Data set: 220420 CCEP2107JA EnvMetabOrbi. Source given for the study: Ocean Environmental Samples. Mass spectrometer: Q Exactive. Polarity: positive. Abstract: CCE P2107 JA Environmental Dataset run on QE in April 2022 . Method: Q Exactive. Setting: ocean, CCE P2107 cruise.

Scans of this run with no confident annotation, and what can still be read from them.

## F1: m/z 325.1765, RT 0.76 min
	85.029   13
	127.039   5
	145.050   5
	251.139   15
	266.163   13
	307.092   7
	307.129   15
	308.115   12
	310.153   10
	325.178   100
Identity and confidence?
Small ions: 145.050 C6H9O4+, 127.039 C6H7O3+, 85.029 C4H5O2+.

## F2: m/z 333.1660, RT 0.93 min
	110.060   4 <C6H8NO+>
	128.071   5 <C6H10NO2+>
	142.086   4
	186.100   6
	230.089   5
	245.114   100 <C10H17N2O5+>
	297.146   4 <C14H21N2O5+>
	301.089   4
	315.161   10
	333.171   38
Annotation?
Best ion formula, uncertain: C14H25N2O7+. Estimated probability 0.66.

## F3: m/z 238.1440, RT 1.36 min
	99.044   5 <C5H7O2+>
	129.055   5 <C6H9O3+>
	143.071   4 <C7H11O3+>
	160.112   10 <C11H14N+>
	171.065   9
	178.086   16 <C10H12NO2+>
	192.101   5 <C11H14NO2+>
	220.097   16
	220.133   14 <C13H18NO2+>
	238.143   100 <C13H20NO3+ precursor>
Identity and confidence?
C13H20NO3+; most likely C13H19NO3 as [M+H]+. No structure assigned. Estimated probability 0.97.

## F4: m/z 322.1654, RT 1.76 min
	123.104   5
	125.060   6 <C7H9O2+>
	135.045   4 <C8H7O2+>
	192.175   5 <C13H22N+>
	195.065   3 <C10H11O4+>
	278.156   5
	304.126   5
	304.154   4 <C17H22NO4+>
	305.113   6
	322.166   100 <C17H24NO5+ precursor>
Identity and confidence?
Best ion formula, uncertain: C17H24NO5+. Estimated probability 0.54.

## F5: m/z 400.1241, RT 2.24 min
	111.044   56 <C6H7O2+>
	155.034   45 <C7H7O4+>
	203.092   100 <C9H15O5+>
	301.107   44
	319.119   45
	347.114   61
	365.088   63 <C17H17O9+>
	365.125   83
	383.099   36
	383.142   51
Which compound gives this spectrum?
Best ion formula, uncertain: C17H22NO10+. Estimated probability 0.85.

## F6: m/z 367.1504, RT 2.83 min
	303.131   18 <C13H21NO7+•>
	317.114   15 <C16H17N2O5+>
	321.144   18 <C16H21N2O5+>
	331.125   19
	332.115   23
	335.125   32 <C16H19N2O6+>
	349.102   23
	349.139   71 <C17H21N2O6+>
	350.127   42
	367.150   100 <C17H23N2O7+ precursor>
Annotation?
The ion is C17H23N2O7+. A better scan would help confirm this. Estimated probability 0.95.

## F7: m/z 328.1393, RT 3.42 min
	219.102   32 <C13H15O3+>
	247.097   58 <C14H15O4+>
	265.107   59 <C14H17O5+>
	275.092   43 <C15H15O5+>
	275.128   39
	293.103   100 <C15H17O6+>
	293.139   52
	310.125   49
	311.114   96 <C15H19O7+>
	311.151   39
What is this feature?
C15H22NO7+; most likely C15H18O7 as [M+NH4]+. No structure assigned. Estimated probability 0.87.

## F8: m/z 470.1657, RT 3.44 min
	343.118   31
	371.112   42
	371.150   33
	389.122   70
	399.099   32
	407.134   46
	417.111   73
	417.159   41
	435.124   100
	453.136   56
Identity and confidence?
Best ion formula, uncertain: C21H28NO11+.

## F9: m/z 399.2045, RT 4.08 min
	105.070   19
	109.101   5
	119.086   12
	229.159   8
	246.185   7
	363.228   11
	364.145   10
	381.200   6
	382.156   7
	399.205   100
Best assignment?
Neutral losses: HCl to 363.228. Small ions: 119.086 C9H11+, 109.101 C8H13+, 105.070 C8H9+.

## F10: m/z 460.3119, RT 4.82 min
	81.070   22 <C6H9+>
	87.044   21 <C4H7O2+>
	89.060   82 <C4H9O2+>
	99.081   29 <C6H11O+>
	133.086   100 <C6H13O3+>
	143.107   43 <C8H15O2+>
	379.139   24
	407.172   21
	425.136   24
	443.285   23 <C20H43O10+>
Best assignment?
C20H46NO10+; most likely C20H42O10 as [M+NH4]+. No structure assigned. A better scan would help confirm this. Estimated probability 0.93.

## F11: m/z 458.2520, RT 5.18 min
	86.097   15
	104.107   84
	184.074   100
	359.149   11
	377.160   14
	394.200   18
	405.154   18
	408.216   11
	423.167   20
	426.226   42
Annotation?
Neutral losses: CH4O to 426.226. Small ions: 104.107 C5H14NO+, 86.097 C5H12N+.

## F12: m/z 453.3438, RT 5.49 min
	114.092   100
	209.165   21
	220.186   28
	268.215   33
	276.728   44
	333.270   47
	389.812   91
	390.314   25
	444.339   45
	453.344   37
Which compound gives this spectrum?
C24H45N4O4+; most likely C24H44N4O4 as [M+H]+. No structure assigned. Much of the strong signal is not assigned to this ion.

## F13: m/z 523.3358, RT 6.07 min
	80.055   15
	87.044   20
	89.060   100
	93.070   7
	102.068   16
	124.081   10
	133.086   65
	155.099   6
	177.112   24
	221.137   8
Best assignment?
Small ions: 133.086 C6H13O3+, 93.070 C7H9+, 89.060 C4H9O2+, 87.044 C4H7O2+.

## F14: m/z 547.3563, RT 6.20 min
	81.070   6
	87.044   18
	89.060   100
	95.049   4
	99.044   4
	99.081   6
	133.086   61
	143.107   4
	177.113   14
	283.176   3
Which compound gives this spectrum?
Small ions: 133.086 C6H13O3+, 99.081 C6H11O+, 89.060 C4H9O2+, 87.044 C4H7O2+, 81.070 C6H9+.

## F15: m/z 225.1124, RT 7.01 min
	107.086   11 <C8H11+>
	109.101   100 <C8H13+>
	121.101   15 <C9H13+>
	137.096   13 <C9H13O+>
	147.117   18 <C11H15+>
	149.096   26 <C10H13O+>
	165.091   85 <C10H13O2+>
	165.127   11
	189.128   14
	207.138   19
Which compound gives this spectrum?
C12H17O4+; most likely C12H16O4 as [M+H]+. No structure assigned. Estimated probability 0.90.
Chance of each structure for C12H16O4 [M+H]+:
  COC(=O)C12CCC(C)(C(=O)C1=O)C2(C)C: 0.24
  CC(=O)OC1CC2C(=O)C(=O)C1(C)C2(C)C: 0.24
  methyl 5-methyl-2,6-dioxobicyclo[3.3.1]nonane-1-carboxylate, COC(=O)C12CCC(=O)C(C)(CCC1=O)C2: 0.12
  C=C(C)C1(C(=O)OC)CCC(=O)C(C)C1=O: 0.09
  not listed: 0.31
